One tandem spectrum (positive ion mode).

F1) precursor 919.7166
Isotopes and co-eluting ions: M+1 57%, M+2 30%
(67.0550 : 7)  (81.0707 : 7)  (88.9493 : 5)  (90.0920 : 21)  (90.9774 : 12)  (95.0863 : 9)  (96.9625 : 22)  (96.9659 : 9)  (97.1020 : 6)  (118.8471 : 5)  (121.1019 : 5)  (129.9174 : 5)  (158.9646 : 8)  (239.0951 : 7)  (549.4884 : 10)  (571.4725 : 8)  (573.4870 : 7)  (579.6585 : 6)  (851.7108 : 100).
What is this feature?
The ion is C57H100KO6+. This ion alone may not settle the call. Eluted at 1183 s. Collision energy 27.5.

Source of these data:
Organism or sample type: Homo sapiens
Mass spectrometer: Thermo Q Exactive Orbitrap
Preparation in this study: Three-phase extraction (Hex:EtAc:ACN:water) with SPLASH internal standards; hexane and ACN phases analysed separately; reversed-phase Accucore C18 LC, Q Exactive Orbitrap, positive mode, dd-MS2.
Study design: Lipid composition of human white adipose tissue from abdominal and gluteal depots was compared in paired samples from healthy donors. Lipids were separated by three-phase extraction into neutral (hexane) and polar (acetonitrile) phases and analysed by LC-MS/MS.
This injection: clinical group: healthy; material: adipose tissue; extract: acetonitrile phase (polar lipids); extraction phase: ACN
Dataset: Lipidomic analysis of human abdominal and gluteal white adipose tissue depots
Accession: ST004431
